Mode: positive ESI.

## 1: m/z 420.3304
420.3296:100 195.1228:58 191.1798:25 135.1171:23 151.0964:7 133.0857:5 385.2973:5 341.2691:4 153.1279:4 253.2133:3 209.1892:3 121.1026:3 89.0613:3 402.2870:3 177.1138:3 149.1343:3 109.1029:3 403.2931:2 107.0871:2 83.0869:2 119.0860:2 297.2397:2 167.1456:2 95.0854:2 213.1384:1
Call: C22H46NO6+; most likely C22H42O6 as [M+NH4]+. No structure assigned. Retention 0.8 min.
Peak assignments: 420.3296 C22H46NO6+ precursor; 385.2973 C22H41O5+ (loss of H2O + NH3); 341.2691 C20H37O4+ (loss of C2H9NO2); 209.1892 C14H25O+; 195.1228 C8H19O5+; 191.1798 C14H23+; 153.1279 C10H17O+; 151.0964 C6H15O4+; 135.1171 C10H15+

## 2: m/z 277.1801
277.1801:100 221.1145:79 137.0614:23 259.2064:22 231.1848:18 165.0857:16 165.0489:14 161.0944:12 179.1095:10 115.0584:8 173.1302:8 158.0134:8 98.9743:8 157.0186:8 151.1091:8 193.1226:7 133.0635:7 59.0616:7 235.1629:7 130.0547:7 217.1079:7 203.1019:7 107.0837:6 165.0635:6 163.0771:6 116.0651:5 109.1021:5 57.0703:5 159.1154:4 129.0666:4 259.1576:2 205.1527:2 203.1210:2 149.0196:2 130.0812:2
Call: Best ion formula, uncertain: C17H25O3+. Retention 0.8 min.

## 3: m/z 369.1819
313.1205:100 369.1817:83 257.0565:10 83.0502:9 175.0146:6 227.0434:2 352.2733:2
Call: Best ion formula, uncertain: C21H25N2O4+. Retention 0.8 min.
Peak assignments: 369.1817 C21H25N2O4+ precursor; 313.1205 C17H17N2O4+ (loss of C4H8); 257.0565 C13H9N2O4+; 83.0502 C5H7O+

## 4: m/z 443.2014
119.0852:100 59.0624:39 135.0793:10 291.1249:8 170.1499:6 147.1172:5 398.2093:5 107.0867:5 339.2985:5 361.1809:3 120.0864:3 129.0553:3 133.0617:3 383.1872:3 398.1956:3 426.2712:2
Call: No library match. No formula scored well. Small ions: 147.1172 C11H15+, 119.0852 C9H11+. Retention 0.9 min.

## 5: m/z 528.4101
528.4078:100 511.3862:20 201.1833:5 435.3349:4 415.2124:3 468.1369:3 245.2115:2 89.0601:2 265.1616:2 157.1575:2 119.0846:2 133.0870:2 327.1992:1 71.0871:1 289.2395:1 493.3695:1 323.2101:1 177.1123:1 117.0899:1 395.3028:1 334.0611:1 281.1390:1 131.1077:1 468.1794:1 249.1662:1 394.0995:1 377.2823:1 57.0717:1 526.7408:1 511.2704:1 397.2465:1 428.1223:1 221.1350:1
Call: Best ion formula, uncertain: C26H58NO9+. Retention 0.9 min.
Peak assignments: 528.4078 C26H58NO9+ precursor; 511.3862 C26H55O9+ (loss of NH3); 327.1992 C14H31O8+; 245.2115 C14H29O3+; 177.1123 C8H17O4+; 133.0870 C6H13O3+; 119.0846 C9H11+; 117.0899 C6H13O2+; 89.0601 C4H9O2+
Possible structures for C26H54O9 [M+NH4]+ (probability): CCCCCCCCCCOCCOCCOCCOCCOCCOCCOCCOCCO 0.39; other 0.61

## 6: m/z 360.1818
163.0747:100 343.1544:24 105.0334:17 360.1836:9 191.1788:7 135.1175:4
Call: [M+NH4]+ of C20H22O5; a weak lead is Di(propylene glycol) dibenzoate, CC(COCC(C)OC(=O)c1ccccc1)OC(=O)c1ccccc1 or something close to it. Retention 0.9 min.
Peak assignments: 360.1836 C20H26NO5+ precursor; 343.1544 C20H23O5+ (loss of NH3); 191.1788 C14H23+; 163.0747 C10H11O2+; 105.0334 C7H5O+
Possible structures for C20H22O5 [M+NH4]+ (probability): Di(propylene glycol) dibenzoate, CC(COCC(C)OC(=O)c1ccccc1)OC(=O)c1ccccc1 0.40; 3-(3-benzoyloxypropoxy)propyl benzoate, O=C(OCCCOCCCOC(=O)c1ccccc1)c1ccccc1 0.08; 2-(2-benzoyloxypropoxy)propyl benzoate, CC(COC(=O)c1ccccc1)OCC(C)OC(=O)c1ccccc1 0.04; 2-(1-benzoyloxypropan-2-yloxy)propyl benzoate, CC(COC(=O)c1ccccc1)OC(C)COC(=O)c1ccccc1 0.03; other 0.45

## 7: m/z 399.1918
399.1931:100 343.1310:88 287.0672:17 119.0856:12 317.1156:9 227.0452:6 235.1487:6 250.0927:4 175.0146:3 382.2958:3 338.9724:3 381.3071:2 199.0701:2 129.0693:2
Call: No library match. Candidate ion formulas, none certain: C22H27N2O5+, score 0.18. Mass differences fit C4H8 to 343.1310. Small ions: 119.0856 C9H11+. Retention 0.9 min.

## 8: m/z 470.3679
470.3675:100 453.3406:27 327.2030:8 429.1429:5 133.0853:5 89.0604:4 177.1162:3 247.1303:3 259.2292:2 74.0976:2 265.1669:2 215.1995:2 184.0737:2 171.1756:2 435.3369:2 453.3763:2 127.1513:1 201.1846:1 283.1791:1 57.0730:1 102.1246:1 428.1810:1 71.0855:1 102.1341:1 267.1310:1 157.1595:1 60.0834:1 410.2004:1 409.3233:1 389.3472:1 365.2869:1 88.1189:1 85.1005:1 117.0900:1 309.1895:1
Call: Best ion formula, uncertain: C23H52NO8+. This scan alone may not settle the call. Retention 0.9 min.
Peak assignments: 470.3675 C23H52NO8+ precursor; 453.3406 C23H49O8+ (loss of NH3); 327.2030 C14H31O8+; 215.1995 C13H27O2+; 133.0853 C6H13O3+; 89.0604 C4H9O2+
Possible structures for C23H48O8 [M+NH4]+ (probability): CCCCCCCCCOCCOCCOCCOCCOCCOCCOCCO 0.27; other 0.73

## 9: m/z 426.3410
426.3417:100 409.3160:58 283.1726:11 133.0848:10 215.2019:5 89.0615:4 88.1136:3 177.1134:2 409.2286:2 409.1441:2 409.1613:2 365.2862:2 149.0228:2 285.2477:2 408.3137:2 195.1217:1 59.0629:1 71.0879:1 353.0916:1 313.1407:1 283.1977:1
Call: C21H48NO7+; most likely C21H44O7 as [M+NH4]+. No structure assigned. Class: Organooxygen compounds. Retention 1.0 min.
Peak assignments: 426.3417 C21H48NO7+ precursor; 409.3160 C21H45O7+ (loss of NH3); 215.2019 C13H27O2+; 133.0848 C6H13O3+
Possible structures for C21H44O7 [M+NH4]+ (probability): CCCCCCCCCOCCOCCOCCOCCOCCOCCO 0.45; other 0.55

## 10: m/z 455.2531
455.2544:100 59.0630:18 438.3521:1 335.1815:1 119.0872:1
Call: Best ion formula, uncertain: C26H35N2O5+. Another ion of the same compound would help confirm this. Retention 1.0 min.

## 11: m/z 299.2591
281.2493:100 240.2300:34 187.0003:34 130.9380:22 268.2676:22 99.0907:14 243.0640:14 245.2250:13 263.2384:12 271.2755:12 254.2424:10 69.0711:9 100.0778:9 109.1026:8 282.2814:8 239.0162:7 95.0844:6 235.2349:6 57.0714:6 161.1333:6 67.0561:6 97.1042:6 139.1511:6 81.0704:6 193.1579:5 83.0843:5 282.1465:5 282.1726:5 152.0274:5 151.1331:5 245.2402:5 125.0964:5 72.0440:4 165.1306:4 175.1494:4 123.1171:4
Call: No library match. No formula scored well. Mass differences fit H2O to 281.2493, 2 H2O to 263.2384. Small ions: 99.0907 C5H11N2+, 81.0704 C6H9+. Retention 1.0 min.

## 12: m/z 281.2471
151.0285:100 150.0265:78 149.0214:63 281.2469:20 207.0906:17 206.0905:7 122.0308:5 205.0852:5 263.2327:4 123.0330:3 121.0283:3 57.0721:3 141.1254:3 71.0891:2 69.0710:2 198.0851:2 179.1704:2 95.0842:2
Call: Best ion formula, uncertain: C18H33O2+. Another ion of the same compound would help confirm this. Some main peaks are unassigned, so the spectrum may be mixed. Retention 1.1 min.

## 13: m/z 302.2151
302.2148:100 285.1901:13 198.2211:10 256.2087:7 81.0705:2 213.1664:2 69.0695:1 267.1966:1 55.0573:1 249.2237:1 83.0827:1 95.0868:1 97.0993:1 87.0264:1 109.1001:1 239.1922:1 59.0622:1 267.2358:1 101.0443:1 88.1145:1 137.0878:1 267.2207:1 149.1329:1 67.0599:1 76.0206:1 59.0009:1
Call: C16H32NO2S+; most likely C16H31NO2S as [M+H]+. No structure assigned. Class: Carboxylic acids and derivatives. Retention 1.1 min.
Peak assignments: 302.2148 C16H32NO2S+ precursor; 285.1901 C16H29O2S+ (loss of NH3); 256.2087 C15H30NS+ (loss of CH2O2); 213.1664 C13H25S+ (loss of C3H7NO2); 198.2211 C13H28N+; 149.1329 C11H17+; 109.1001 C8H13+; 87.0264 C4H7S+; 81.0705 C6H9+; 76.0206 C2H6NS+; 69.0695 C5H9+
Possible structures for C16H31NO2S [M+H]+ (probability): 2-dodecyl-1,3-thiazolidine-4-carboxylic acid, CCCCCCCCCCCCC1NC(C(=O)O)CS1 0.46; 2-undecyl-1,3-thiazinane-4-carboxylic acid, CCCCCCCCCCCC1NC(C(=O)O)CCS1 0.05; other 0.49

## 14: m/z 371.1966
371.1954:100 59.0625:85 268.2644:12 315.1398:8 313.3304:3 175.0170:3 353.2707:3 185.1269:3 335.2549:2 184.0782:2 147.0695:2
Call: Best ion formula, uncertain: C21H27N2O4+. Another ion of the same compound would help confirm this. Retention 1.1 min.

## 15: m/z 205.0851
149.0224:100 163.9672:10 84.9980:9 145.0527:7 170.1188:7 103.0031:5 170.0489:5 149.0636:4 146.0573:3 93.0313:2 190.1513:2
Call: [M+H-H2O]+ of C12H14O4; best candidate, uncertain: Monobutyl phthalate, CCCCOC(=O)c1ccccc1C(=O)O. Class: Benzene and substituted derivatives. This scan alone may not settle the call. Retention 1.1 min.
Peak assignments: 149.0224 C8H5O3+ (loss of C4H8)
Possible structures for C12H14O4 [M+H-H2O]+ (probability): Monobutyl phthalate, CCCCOC(=O)c1ccccc1C(=O)O 0.53; other 0.47

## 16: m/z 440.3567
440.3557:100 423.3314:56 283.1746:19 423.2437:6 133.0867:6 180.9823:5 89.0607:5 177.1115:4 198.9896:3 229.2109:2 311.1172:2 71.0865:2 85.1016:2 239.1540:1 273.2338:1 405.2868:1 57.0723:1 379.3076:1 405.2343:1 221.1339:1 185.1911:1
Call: [M+NH4]+ of C22H46O7; a weak lead is CCCCCCCCCCOCCOCCOCCOCCOCCOCCO or something close to it. Class: Organooxygen compounds. Retention 1.1 min.
Peak assignments: 440.3557 C22H50NO7+ precursor; 423.3314 C22H47O7+ (loss of NH3); 283.1746 C12H27O7+; 177.1115 C8H17O4+; 133.0867 C6H13O3+; 89.0607 C4H9O2+
Possible structures for C22H46O7 [M+NH4]+ (probability): CCCCCCCCCCOCCOCCOCCOCCOCCOCCO 0.53; CCCCCC(CCC)COCCOCCOCCOCCOCCOCCO 0.04; CCCCCCCC(C)COCCOCCOCCOCCOCCOCCO 0.04; CC(C)CCCCCCCOCCOCCOCCOCCOCCOCCO 0.03; other 0.36

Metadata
Sample origin: Homo sapiens
Medium: delipidated serum DMEM
Strain: HuH-7 Lok
Treatment: oleic acid 200 uM
Material: cultured hepatoma cells
Method: positive mode QTOF lipidomics
Genotype: PPP1R3B knockdown (shRNA 2640)
Time: 24 h
Title: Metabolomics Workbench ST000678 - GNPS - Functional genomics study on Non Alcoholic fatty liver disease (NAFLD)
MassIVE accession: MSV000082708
